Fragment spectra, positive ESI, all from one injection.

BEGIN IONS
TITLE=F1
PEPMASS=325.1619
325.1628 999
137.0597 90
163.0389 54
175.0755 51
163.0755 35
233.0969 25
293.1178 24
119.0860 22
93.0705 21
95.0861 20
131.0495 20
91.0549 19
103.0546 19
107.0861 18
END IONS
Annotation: Low-mass fragments fit 119.0860 C9H11+, 107.0861 C8H11+, 103.0546 C8H7+, 95.0861 C7H11+, 93.0705 C7H9+, 91.0549 C7H7+. Commonly read as 91.0549 (benzyl or tropylium), though other structures fit. Collision energy 27.5.

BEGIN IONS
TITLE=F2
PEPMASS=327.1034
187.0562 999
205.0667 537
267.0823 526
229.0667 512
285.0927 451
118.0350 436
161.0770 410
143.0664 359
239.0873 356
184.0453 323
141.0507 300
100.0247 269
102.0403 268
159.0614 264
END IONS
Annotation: Mass differences fit C2H2O to 285.0927, C2H4O2 to 267.0823. Collision energy 27.5.

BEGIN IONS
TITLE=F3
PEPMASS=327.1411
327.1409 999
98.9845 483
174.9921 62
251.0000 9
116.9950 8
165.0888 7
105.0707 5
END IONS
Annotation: Tentative composition C14H24NaO7+. The call may need more than this one scan. Collision energy 27.5.

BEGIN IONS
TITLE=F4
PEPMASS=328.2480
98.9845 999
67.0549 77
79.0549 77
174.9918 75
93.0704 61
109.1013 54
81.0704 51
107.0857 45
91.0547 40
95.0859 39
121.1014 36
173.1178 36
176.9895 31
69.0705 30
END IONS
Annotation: C18H34NO4+; most likely C18H30O4 as [M+NH4]+. No structure assigned. Some main peaks are unassigned, so the spectrum may be mixed. Collision energy 27.5.

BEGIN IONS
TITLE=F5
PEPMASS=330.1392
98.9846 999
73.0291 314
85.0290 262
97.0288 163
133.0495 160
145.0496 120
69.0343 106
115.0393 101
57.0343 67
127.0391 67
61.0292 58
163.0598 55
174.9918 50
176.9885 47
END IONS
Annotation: C11H24NO10+; most likely C11H20O10 as [M+NH4]+. No structure assigned. Class: Organooxygen compounds. Collision energy 27.5.
Chance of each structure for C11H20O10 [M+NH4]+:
Vicianose, OC1COC(OCC2OC(O)C(O)C(O)C2O)C(O)C1O 30%
Glcp-(1<->1)-Xylp, OCC1OC(OC2OCC(O)C(O)C2O)C(O)C(O)C1O 3%
not listed 67%
Peak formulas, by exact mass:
57.0343: C3H5O+
61.0292: C2H5O2+
69.0343: C4H5O+
73.0291: C3H5O2+
85.0290: C4H5O2+
97.0288: C5H5O2+
115.0393: C5H7O3+
127.0391: C6H7O3+
133.0495: C5H9O4+
145.0496: C6H9O4+
163.0598: C6H11O5+
176.9885: CH5O10+

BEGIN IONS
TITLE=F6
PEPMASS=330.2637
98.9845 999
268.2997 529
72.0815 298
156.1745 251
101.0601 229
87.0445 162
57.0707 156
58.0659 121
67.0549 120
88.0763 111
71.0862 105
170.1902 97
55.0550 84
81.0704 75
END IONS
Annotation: Composition C18H36NO4+; not identified further. Collision energy 27.5.
Peak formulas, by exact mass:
55.0550: C4H7+
57.0707: C4H9+
67.0549: C5H7+
71.0862: C5H11+
81.0704: C6H9+
87.0445: C4H7O2+
101.0601: C5H9O2+
156.1745: C10H22N+
170.1902: C11H24N+

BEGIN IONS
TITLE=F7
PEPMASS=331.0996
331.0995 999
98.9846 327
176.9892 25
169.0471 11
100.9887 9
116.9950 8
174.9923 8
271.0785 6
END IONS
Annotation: Candidate ion formulas, none certain: C12H20NaO9+, score 0.70. Top candidate: [M+Na]+ of C12H20O9. Collision energy 27.5.

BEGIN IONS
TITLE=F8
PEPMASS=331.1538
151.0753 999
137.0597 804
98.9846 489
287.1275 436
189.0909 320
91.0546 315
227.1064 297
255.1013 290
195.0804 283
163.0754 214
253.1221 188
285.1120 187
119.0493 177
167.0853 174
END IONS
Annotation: C19H23O5+; most likely C19H22O5 as [M+H]+. No structure assigned. Collision energy 27.5.
Peak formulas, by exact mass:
91.0546: C7H7+
119.0493: C8H7O+
137.0597: C8H9O2+
151.0753: C9H11O2+
163.0754: C10H11O2+
167.0853: C13H11+
189.0909: C12H13O2+
195.0804: C14H11O+
227.1064: C15H15O2+
253.1221: C17H17O2+ loss of C2H6O3
255.1013: C16H15O3+ loss of C3H8O2
285.1120: C17H17O4+ loss of C2H6O
287.1275: C17H19O4+ loss of C2H4O

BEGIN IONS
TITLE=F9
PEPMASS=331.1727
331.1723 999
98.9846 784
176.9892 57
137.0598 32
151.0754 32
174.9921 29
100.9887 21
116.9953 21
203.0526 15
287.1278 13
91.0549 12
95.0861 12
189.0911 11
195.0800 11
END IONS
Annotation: Candidate ion formulas, none certain: C14H28NaO7+, score 0.13. Collision energy 27.5.

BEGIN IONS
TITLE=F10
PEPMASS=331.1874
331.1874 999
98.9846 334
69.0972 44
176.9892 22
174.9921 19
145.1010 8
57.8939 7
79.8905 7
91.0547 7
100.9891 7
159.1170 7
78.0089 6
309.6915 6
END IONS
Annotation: Tentative composition C18H28NaO4+. Collision energy 27.5.

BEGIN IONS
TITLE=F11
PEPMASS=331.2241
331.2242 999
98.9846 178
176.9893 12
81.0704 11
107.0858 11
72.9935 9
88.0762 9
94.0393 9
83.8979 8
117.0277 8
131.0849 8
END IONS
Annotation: Candidate ion formulas, none certain: C19H32NaO3+, score 0.22. Low-mass fragments fit 107.0858 C8H11+, 88.0762 C4H10NO+, 81.0704 C6H9+. Collision energy 27.5.

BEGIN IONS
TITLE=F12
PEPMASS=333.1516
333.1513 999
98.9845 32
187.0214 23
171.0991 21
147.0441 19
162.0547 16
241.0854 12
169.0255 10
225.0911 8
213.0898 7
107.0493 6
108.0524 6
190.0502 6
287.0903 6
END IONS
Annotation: Candidate ion formulas, none certain: C13H26NaO8+, score 0.12. Mass differences fit C6H10O5 to 171.0991. Low-mass fragments fit 107.0493 C7H7O+. Collision energy 27.5.

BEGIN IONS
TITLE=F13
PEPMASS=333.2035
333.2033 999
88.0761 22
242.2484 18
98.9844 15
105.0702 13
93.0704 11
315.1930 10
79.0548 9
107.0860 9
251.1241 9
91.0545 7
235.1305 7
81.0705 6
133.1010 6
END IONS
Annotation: Mass differences fit H2O to 315.1930. Low-mass fragments fit 133.1010 C10H13+, 107.0860 C8H11+, 105.0702 C8H9+, 93.0704 C7H9+, 91.0545 C7H7+, 88.0761 C4H10NO+, 81.0705 C6H9+, 79.0548 C6H7+. Commonly read as 91.0545 (benzyl or tropylium), though other structures fit. Collision energy 27.5.

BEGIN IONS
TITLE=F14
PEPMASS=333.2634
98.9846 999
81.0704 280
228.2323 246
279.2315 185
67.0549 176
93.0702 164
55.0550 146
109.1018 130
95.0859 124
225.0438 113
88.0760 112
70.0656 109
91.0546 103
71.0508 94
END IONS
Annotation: Mass differences fit 3 H2O to 279.2315. Low-mass fragments fit 109.1018 C8H13+, 95.0859 C7H11+, 93.0702 C7H9+, 91.0546 C7H7+, 88.0760 C4H10NO+, 81.0704 C6H9+, 70.0656 C4H8N+, 67.0549 C5H7+. Collision energy 27.5.

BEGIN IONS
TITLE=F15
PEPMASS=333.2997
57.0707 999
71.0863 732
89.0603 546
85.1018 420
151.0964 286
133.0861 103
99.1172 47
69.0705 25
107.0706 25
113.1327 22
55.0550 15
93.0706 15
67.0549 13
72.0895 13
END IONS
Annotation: [M+H]+ of C19H40O4; a weak lead is 2-[2-(2-tridecoxyethoxy)ethoxy]ethanol, CCCCCCCCCCCCCOCCOCCOCCO or something close to it. Class: Organooxygen compounds. Collision energy 27.5.
Chance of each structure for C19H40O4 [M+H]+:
2-[2-(2-tridecoxyethoxy)ethoxy]ethanol, CCCCCCCCCCCCCOCCOCCOCCO 64%
2-[2-[2-(11-methyldodecoxy)ethoxy]ethoxy]ethanol, CC(C)CCCCCCCCCCOCCOCCOCCO 4%
not listed 32%
Peak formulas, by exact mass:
57.0707: C4H9+
71.0863: C5H11+
85.1018: C6H13+
99.1172: C7H15+
151.0964: C6H15O4+

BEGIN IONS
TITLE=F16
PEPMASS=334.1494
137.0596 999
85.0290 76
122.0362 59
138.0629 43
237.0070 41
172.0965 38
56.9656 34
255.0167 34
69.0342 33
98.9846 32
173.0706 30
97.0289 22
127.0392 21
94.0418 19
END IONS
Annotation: Likely 2-Hydroxy-4-(2-hydroxyethyl)phenyl-beta-D-glucopyranoside, OCCc1ccc(OC2OC(CO)C(O)C(O)C2O)c(O)c1 or a close isomer (C14H20O8, [M+NH4]+). Class: Organooxygen compounds. Collision energy 27.5.
Chance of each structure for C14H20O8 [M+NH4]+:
2-Hydroxy-4-(2-hydroxyethyl)phenyl-beta-D-glucopyranoside, OCCc1ccc(OC2OC(CO)C(O)C(O)C2O)c(O)c1 10%
Hydroxytyrosol 1-O-glucoside, OCC1OC(OCCc2ccc(O)c(O)c2)C(O)C(O)C1O 8%
Cimidahurinine, OCCc1ccc(O)c(OC2OC(CO)C(O)C(O)C2O)c1 5%
not listed 77%
Peak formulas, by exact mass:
85.0290: C4H5O2+
137.0596: C8H9O2+

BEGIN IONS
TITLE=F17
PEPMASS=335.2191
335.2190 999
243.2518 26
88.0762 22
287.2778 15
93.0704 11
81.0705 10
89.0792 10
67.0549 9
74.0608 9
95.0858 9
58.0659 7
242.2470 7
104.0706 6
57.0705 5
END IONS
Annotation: Tentative composition C18H32NaO4+. The call may need more than this one scan. Collision energy 27.5.

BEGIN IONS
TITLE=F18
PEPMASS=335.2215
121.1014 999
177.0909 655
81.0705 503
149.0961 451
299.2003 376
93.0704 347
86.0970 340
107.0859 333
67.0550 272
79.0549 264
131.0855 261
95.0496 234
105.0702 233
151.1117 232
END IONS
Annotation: Mass differences fit 2 H2O to 299.2003. Low-mass fragments fit 151.1117 C10H15O+, 149.0961 C10H13O+, 131.0855 C10H11+, 121.1014 C9H13+, 107.0859 C8H11+, 105.0702 C8H9+, 95.0496 C6H7O+, 93.0704 C7H9+, 86.0970 C5H12N+, 81.0705 C6H9+, 79.0549 C6H7+. Commonly read as 86.0970 (leucine or isoleucine immonium), though other structures fit. Collision energy 27.5.

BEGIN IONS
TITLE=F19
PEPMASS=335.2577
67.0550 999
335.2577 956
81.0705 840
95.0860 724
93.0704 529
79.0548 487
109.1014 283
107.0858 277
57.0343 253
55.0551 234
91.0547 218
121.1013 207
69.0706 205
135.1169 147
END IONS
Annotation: Tentatively the lipid MG 18:3 (C21H36O4, [M+H-H2O]+). Collision energy 27.5.
Peak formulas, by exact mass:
55.0551: C4H7+
57.0343: C3H5O+
67.0550: C5H7+
69.0706: C5H9+
79.0548: C6H7+
81.0705: C6H9+
91.0547: C7H7+
93.0704: C7H9+
95.0860: C7H11+
107.0858: C8H11+
109.1014: C8H13+
121.1013: C9H13+
135.1169: C10H15+
335.2577: C21H35O3+ (precursor)

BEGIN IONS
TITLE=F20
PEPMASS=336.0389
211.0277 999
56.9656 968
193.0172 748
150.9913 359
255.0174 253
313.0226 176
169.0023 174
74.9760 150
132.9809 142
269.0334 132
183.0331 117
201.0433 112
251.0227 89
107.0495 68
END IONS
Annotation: Reads as calcium adduct ion (CaC13H14NO7+). Collision energy 27.5.

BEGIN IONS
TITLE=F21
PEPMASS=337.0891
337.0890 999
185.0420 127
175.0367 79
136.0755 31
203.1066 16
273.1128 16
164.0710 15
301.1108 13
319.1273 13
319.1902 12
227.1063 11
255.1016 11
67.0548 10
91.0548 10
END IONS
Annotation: C14H18NaO8+; most likely C14H18O8 as [M+Na]+. No structure assigned. Collision energy 27.5.
Peak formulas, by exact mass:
67.0548: C5H7+
91.0548: C7H7+
175.0367: C8H8NaO3+
185.0420: C6H10NaO5+
337.0890: C14H18NaO8+ (precursor)

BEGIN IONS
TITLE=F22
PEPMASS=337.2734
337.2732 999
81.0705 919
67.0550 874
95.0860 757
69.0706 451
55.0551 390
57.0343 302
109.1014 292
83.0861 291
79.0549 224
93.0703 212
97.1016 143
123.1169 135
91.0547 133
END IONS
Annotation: Probably MG 18:2, C21H38O4, as [M+H-H2O]+. Collision energy 27.5.
Peak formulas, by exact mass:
55.0551: C4H7+
57.0343: C3H5O+
67.0550: C5H7+
69.0706: C5H9+
79.0549: C6H7+
81.0705: C6H9+
83.0861: C6H11+
91.0547: C7H7+
93.0703: C7H9+
95.0860: C7H11+
97.1016: C7H13+
109.1014: C8H13+
123.1169: C9H15+
337.2732: C21H37O3+ (precursor)

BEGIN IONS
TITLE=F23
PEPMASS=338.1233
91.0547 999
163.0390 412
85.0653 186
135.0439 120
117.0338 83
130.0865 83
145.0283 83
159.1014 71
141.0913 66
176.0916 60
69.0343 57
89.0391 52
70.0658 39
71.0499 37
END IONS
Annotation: Tentative composition C16H20NO7+. Collision energy 27.5.
Peak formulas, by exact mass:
69.0343: C4H5O+
85.0653: C5H9O+
89.0391: C7H5+
91.0547: C7H7+
117.0338: C8H5O+
130.0865: C6H12NO2+
135.0439: C8H7O2+
141.0913: C8H13O2+
145.0283: C9H5O2+
159.1014: C8H15O3+
163.0390: C9H7O3+
176.0916: C7H14NO4+

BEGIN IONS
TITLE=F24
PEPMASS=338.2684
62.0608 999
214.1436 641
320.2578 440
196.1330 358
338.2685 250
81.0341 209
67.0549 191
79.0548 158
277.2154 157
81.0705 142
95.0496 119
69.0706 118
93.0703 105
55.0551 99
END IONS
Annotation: Tentatively the lipid NAE 18:3;O (C20H35NO3, [M+H]+). Collision energy 27.5.
Peak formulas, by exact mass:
55.0551: C4H7+
62.0608: C2H8NO+
67.0549: C5H7+
69.0706: C5H9+
79.0548: C6H7+
81.0341: C5H5O+
81.0705: C6H9+
93.0703: C7H9+
95.0496: C6H7O+
196.1330: C11H18NO2+
214.1436: C11H20NO3+
320.2578: C20H34NO2+ loss of H2O
338.2685: C20H36NO3+ (precursor)

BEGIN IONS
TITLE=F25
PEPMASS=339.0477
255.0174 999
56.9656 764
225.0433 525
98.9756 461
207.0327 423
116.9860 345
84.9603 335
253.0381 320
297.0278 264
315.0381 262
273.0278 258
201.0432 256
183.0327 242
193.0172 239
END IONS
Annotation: Reads as calcium adduct ion (CaC9H17NO10+). Collision energy 27.5.

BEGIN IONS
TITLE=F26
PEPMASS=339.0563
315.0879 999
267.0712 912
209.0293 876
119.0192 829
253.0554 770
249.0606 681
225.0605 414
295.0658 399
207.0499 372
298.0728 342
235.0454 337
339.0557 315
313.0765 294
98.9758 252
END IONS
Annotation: Mass differences fit CO2 to 295.0658, C3H2O3 to 253.0554. Collision energy 27.5.

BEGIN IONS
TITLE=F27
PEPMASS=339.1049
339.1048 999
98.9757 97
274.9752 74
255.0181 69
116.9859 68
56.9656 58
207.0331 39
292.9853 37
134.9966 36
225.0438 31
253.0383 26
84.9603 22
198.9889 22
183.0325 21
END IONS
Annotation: Not annotated. Collision energy 27.5.

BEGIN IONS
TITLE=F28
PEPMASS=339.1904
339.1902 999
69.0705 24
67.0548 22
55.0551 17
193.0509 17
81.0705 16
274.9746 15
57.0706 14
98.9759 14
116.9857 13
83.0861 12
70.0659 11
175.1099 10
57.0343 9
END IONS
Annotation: Low-mass fragments fit 83.0861 C6H11+, 81.0705 C6H9+, 69.0705 C5H9+, 67.0548 C5H7+. Collision energy 27.5.

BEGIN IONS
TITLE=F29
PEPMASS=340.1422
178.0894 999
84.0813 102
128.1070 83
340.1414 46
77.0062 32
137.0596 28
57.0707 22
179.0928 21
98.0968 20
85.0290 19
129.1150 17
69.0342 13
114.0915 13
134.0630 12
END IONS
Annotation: Candidate ion formulas, none certain: C13H26NO7S+, score 0.86. Under C13H26NO7S+: peaks explained: 178.0894 C7H16NO2S+, 128.1070 C7H14NO+, 84.0813 C5H10N+. Mass differences fit C6H10O5 to 178.0894. Collision energy 27.5.

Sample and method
Organism listed for the study: Stachyurus yunnanensis
Mass spectrometer: Q Exactive
Study: Reference metabolome of Stachyurus yunnanensis, several tissues, redundant spectra removed
